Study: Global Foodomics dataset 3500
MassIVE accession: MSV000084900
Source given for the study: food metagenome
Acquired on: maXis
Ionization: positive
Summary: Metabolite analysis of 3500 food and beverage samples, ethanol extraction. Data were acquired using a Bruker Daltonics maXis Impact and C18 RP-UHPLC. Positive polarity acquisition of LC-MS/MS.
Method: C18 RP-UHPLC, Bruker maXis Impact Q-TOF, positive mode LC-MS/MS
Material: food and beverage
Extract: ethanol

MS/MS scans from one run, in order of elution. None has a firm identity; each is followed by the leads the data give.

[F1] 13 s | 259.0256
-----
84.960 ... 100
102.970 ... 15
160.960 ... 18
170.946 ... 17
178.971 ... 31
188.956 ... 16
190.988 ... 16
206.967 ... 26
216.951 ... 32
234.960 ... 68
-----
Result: Likely inorganic or metal-containing ion. Estimated probability 0.80.

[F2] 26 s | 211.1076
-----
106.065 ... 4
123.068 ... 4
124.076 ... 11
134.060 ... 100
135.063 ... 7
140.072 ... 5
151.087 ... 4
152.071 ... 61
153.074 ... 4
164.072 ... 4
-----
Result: [M+H]+ of C10H14N2O3; best candidate, uncertain: CC(=O)NCc1c(CO)cnc(C)c1O. Estimated probability 0.62.
Peak assignments: m/z 124.076 C7H10NO+ (C3H5NO2 lost); m/z 134.060 C8H8NO+ (C2H7NO2 lost); m/z 151.087 C8H11N2O+ (C2H4O2 lost); m/z 152.071 C8H10NO2+ (C2H5NO lost)
Ranked candidates for C10H14N2O3 [M+H]+: 0.62 CC(=O)NCc1c(CO)cnc(C)c1O; 0.04 CC(=O)NCc1c(C)cc(C)n(O)c1=O; 0.04 CC(=O)OCc1cnc(C)c(O)c1CN; 0.30 none of these

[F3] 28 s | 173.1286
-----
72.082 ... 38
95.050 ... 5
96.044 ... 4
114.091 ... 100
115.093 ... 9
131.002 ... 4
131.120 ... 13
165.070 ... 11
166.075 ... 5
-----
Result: Tentative composition C8H17N2O2+. This ion alone may not settle the call. Estimated probability 0.72.
Peak assignments: m/z 72.082 C4H10N+ (C4H7NO2 lost); m/z 114.091 C6H12NO+ (C2H5NO lost)

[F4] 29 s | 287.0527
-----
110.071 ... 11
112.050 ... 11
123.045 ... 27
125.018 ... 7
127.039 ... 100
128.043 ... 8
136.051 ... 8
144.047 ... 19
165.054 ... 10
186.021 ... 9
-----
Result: By mass alone: 127.039 C6H7O3+, 123.045 C7H7O2+, 110.071 C5H8N3+. No formula scored well. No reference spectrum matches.

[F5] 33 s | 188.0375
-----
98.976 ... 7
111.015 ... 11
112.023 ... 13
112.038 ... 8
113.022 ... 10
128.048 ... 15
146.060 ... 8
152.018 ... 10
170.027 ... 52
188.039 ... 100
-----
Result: Tentative composition C7H10NO3S+. This spectrum alone may not be enough to confirm it.

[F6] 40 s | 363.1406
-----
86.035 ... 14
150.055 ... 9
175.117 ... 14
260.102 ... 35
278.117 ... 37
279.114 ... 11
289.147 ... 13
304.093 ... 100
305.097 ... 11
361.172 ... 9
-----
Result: No formula scored well. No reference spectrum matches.

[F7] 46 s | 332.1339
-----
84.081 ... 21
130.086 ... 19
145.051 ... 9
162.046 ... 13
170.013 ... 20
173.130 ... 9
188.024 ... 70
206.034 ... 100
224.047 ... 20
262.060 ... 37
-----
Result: By mass alone: 145.051 C7H5N4+, 130.086 C6H12NO2+, 84.081 C5H10N+. No formula scored well. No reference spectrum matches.

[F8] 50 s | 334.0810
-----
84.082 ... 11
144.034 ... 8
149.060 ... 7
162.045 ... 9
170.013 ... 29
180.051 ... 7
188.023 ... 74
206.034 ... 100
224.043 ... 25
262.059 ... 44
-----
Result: Likely metal adduct ion. Estimated probability 0.51.

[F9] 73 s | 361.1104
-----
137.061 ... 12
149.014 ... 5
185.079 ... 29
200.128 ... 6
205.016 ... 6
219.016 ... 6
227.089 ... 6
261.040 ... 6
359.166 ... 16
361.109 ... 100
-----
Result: Tentative composition C13H22NaO10+. A better scan would help confirm this.

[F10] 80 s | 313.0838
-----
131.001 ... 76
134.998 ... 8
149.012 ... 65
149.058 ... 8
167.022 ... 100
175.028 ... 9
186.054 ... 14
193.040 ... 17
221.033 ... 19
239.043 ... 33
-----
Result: Likely metal adduct ion. Estimated probability 0.83.

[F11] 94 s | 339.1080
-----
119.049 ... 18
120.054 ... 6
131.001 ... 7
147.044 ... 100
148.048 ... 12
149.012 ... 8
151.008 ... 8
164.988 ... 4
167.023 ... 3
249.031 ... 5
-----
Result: No formula scored well. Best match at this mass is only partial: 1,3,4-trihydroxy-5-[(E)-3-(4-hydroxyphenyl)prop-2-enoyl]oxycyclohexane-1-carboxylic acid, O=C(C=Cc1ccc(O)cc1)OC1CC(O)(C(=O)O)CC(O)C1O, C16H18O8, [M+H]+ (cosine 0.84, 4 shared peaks).

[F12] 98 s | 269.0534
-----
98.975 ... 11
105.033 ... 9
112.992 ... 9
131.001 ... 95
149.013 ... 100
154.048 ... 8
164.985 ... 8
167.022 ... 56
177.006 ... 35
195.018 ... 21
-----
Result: Likely metal adduct ion. Estimated probability 0.70.

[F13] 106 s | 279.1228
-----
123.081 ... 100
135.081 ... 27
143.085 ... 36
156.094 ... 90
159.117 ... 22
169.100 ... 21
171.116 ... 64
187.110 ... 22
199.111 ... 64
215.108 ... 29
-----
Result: Likely formula C15H18O5 ([M+H]+, ion C15H19O5+). Estimated probability 0.89.
Peak assignments: m/z 123.081 C8H11O+ (C7H8O4 lost); m/z 135.081 C9H11O+ (C6H8O4 lost); m/z 143.085 C11H11+ (C4H8O5 lost); m/z 156.094 C12H12+•; m/z 159.117 C12H15+ (C3H4O5 lost); m/z 171.116 C13H15+ (C2H4O5 lost); m/z 199.111 C14H15O+ (CH4O4 lost)

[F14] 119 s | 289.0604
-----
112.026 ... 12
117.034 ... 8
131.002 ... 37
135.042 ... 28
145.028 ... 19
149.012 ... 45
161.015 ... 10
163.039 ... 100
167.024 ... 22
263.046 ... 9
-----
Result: Reads as calcium adduct ion (CaC10H17O7+). Estimated probability 0.69.

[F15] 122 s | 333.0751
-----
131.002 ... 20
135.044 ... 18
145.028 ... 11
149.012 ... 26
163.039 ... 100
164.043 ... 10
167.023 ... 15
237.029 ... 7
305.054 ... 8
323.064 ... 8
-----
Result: Reads as calcium adduct ion (CaC8H22N2O7Cl+). Estimated probability 0.52.

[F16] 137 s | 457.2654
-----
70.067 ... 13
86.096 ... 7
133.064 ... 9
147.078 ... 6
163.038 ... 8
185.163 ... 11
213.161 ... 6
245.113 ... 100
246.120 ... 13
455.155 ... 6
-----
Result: Likely formula C21H36N4O7 ([M+H]+, ion C21H37N4O7+). Class: Polypeptides. A better scan would help confirm this. Estimated probability 0.92.
Peak assignments: m/z 86.096 C5H12N+; m/z 133.064 C9H9O+; m/z 245.113 C10H17N2O5+

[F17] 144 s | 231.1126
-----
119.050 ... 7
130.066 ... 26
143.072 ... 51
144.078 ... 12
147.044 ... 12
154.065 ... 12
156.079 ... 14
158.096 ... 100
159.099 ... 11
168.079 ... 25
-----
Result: [M+H]+ of C13H14N2O2; best candidate, uncertain: Tetrahydroharman-3-carboxylic acid, CC1NC(C(=O)O)Cc2c1[nH]c1ccccc21. This spectrum alone may not be enough to confirm it. Estimated probability 0.57.
Peak assignments: m/z 119.050 C8H7O+ (C5H8N2O lost); m/z 130.066 C9H8N+ (C4H7NO2 lost); m/z 143.072 C10H9N+•; m/z 147.044 C9H7O2+ (C4H8N2 lost); m/z 154.065 C11H8N+ (C2H7NO2 lost); m/z 158.096 C11H12N+ (C2H3NO2 lost)
Ranked candidates for C13H14N2O2 [M+H]+: 0.57 Tetrahydroharman-3-carboxylic acid, CC1NC(C(=O)O)Cc2c1[nH]c1ccccc21; 0.43 none of these

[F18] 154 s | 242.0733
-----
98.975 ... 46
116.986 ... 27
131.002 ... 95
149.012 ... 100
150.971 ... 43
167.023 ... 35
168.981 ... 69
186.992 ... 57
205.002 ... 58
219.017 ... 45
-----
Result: Reads as calcium adduct ion (CaC6H20NO4S+). Estimated probability 0.53.

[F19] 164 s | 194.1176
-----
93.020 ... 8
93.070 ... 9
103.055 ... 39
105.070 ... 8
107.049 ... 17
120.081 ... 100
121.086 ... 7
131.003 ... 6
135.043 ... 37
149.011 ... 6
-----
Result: [M+H]+ of C11H15NO2; best candidate, uncertain: Ethyl L-phenylalanate, CCOC(=O)C(N)Cc1ccccc1. Estimated probability 0.63.
Peak assignments: m/z 93.070 C7H9+ (C4H7NO2 lost); m/z 103.055 C8H7+ (C3H9NO2 lost); m/z 105.070 C8H9+ (C3H7NO2 lost); m/z 107.049 C7H7O+ (C4H9NO lost); m/z 120.081 C8H10N+ (C3H6O2 lost)
Ranked candidates for C11H15NO2 [M+H]+: 0.63 Ethyl L-phenylalanate, CCOC(=O)C(N)Cc1ccccc1; 0.37 none of these

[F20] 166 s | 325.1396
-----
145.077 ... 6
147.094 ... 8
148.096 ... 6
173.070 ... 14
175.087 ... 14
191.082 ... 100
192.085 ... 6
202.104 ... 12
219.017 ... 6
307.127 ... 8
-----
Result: [M+H]+ of C15H20N2O6; best candidate, uncertain: Quinoxalinedione + 2Methyl +, Cc1cc2[nH]c(=O)c(=O)n(CC(O)C(O)C(O)CO)c2cc1C. A better scan would help confirm this. Estimated probability 0.51.
Peak assignments: m/z 145.077 C9H9N2+ (C6H12O6 lost); m/z 148.096 C6H14NO3+ (C9H7NO3 lost); m/z 173.070 C10H9N2O+ (C5H12O5 lost); m/z 175.087 C10H11N2O+ (C5H10O5 lost); m/z 191.082 C10H11N2O2+ (C5H10O4 lost)
Ranked candidates for C15H20N2O6 [M+H]+: 0.51 Quinoxalinedione + 2Methyl +, Cc1cc2[nH]c(=O)c(=O)n(CC(O)C(O)C(O)CO)c2cc1C; 0.49 none of these

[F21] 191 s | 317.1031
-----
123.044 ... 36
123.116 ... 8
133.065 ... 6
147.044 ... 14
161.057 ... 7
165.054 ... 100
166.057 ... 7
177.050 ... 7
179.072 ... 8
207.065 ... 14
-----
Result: Likely formula C17H16O6 ([M+H]+, ion C17H17O6+). Estimated probability 0.85.
Peak assignments: m/z 123.044 C7H7O2+ (C10H10O4 lost); m/z 133.065 C9H9O+ (C8H8O5 lost); m/z 147.044 C9H7O2+ (C8H10O4 lost); m/z 165.054 C9H9O3+ (C8H8O3 lost); m/z 207.065 C11H11O4+ (C6H6O2 lost)

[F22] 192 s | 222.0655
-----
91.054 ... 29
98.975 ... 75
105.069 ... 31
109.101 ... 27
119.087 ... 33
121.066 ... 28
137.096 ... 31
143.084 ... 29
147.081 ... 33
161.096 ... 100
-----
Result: By mass alone: 91.054 C7H7+. No formula scored well. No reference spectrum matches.

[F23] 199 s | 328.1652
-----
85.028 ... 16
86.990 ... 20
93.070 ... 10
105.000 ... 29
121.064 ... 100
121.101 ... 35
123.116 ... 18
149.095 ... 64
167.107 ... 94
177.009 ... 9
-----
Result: By mass alone: 167.107 C10H15O2+, 123.116 C9H15+, 121.101 C9H13+, 93.070 C7H9+, 85.028 C4H5O2+. Formula candidates: C18H22N3O3+, score 0.27. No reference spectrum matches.

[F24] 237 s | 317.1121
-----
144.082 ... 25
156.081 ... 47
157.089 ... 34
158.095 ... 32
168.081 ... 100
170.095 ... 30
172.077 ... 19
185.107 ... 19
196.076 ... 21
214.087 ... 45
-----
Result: Reads as calcium adduct ion (CaC10H21N4O5+). Estimated probability 0.52.

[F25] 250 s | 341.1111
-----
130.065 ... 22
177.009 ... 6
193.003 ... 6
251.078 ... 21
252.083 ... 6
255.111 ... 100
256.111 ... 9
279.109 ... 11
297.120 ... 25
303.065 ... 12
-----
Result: Likely formula C16H18N2O5 ([M+Na]+, ion C16H18N2NaO5+). Class: Carboxylic acids and derivatives. Estimated probability 0.90.
Peak assignments: m/z 130.065 C9H8N+; m/z 251.078 C12H13NO5+•; m/z 255.111 C13H16N2NaO2+ (C3H2O3 lost); m/z 297.120 C15H18N2NaO3+ (CO2 lost)
Ranked candidates for C16H18N2O5 [M+Na]+: 0.22 CCOC(=O)C(Cc1c[nH]c2ccccc12)NC(=O)CC(=O)O (in silico); 0.78 none of these

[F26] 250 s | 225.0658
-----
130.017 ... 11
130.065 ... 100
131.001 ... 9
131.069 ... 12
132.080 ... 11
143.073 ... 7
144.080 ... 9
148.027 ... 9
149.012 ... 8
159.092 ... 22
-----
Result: By mass alone: 130.065 C9H8N+. Formula candidates: C13H9N2O2+, score 0.60. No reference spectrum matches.

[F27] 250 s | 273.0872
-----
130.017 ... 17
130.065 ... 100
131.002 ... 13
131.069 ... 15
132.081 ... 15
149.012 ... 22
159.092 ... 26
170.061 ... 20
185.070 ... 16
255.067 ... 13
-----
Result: Formula candidates: C14H13N2O4+, score 0.60. If right, neutral C14H12N2O4, [M+H]+. Under C14H13N2O4+: fragment formulas: 170.061 C11H8NO+, 159.092 C10H11N2+, 132.081 C9H10N+, 130.065 C9H8N+. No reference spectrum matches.

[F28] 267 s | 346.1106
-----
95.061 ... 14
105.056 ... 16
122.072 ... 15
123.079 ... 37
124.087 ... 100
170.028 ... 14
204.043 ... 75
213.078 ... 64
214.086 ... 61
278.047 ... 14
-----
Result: Losses from the precursor: C5H8 to 278.047. By mass alone: 124.087 C6H10N3+, 122.072 C6H8N3+, 95.061 C5H7N2+. No formula scored well. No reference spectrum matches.

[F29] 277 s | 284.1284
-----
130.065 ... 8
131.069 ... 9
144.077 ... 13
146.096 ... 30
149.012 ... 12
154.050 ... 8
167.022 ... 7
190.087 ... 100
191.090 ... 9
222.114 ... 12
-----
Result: Formula candidates: C17H18NO3+, score 0.85. Under C17H18NO3+: assigned ions: 190.087 C11H12NO2+, 154.050 C7H8NO3+, 146.096 C10H12N+, 130.065 C9H8N+. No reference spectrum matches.

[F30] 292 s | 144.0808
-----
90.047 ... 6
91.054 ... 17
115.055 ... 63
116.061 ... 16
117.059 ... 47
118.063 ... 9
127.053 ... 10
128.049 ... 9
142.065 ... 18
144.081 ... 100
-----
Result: Composition C10H10N+; not identified further.
